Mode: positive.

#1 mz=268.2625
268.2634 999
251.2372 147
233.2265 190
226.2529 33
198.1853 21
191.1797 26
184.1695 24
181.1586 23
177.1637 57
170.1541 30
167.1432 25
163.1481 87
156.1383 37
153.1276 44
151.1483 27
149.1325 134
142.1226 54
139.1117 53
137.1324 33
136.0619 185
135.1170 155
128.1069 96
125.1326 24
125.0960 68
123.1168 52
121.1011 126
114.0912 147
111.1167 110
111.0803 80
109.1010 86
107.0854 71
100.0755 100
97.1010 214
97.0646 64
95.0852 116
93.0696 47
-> Likely the lipid FA 17:1 amide (C17H33NO, [M+H]+). (p = 0.80). RT 25.7 min.
Peak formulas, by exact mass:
  268.2634: C17H34NO+ precursor
  251.2372: C17H31O+
  233.2265: C17H29+
  226.2529: C15H32N+
  198.1853: C12H24NO+
  191.1797: C14H23+
  184.1695: C11H22NO+
  181.1586: C12H21O+
  170.1541: C10H20NO+
  167.1432: C11H19O+
  156.1383: C9H18NO+
  153.1276: C10H17O+
  151.1483: C11H19+
  142.1226: C8H16NO+
  139.1117: C9H15O+
  137.1324: C10H17+
  135.1170: C10H15+
  128.1069: C7H14NO+
  125.1326: C9H17+
  125.0960: C8H13O+
  123.1168: C9H15+
  121.1011: C9H13+
  114.0912: C6H12NO+
  111.1167: C8H15+
  111.0803: C7H11O+
  109.1010: C8H13+
  107.0854: C8H11+
  100.0755: C5H10NO+
  97.1010: C7H13+
  97.0646: C6H9O+
  95.0852: C7H11+
  93.0696: C7H9+

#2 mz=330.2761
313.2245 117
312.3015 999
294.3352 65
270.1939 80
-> Composition C20H37NNaO+; not identified further. Another ion of the same compound would help confirm this. Some main peaks are unassigned, so the spectrum may be mixed. RT 25.8 min.

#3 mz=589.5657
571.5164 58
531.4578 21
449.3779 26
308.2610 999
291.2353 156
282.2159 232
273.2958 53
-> Tentative composition C38H73N2O2+. This scan alone may not settle the call. RT 25.8 min.

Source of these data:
Organism: Homo sapiens
MS platform: LTQ Orbitrap Velos
Preparation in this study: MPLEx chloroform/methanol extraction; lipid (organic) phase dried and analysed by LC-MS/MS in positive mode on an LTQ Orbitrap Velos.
Material: Calu-3 2B4 cells
Time: 3 hours
Method: lipidomics, positive mode
Treatment: icMERS-CoV infection
Data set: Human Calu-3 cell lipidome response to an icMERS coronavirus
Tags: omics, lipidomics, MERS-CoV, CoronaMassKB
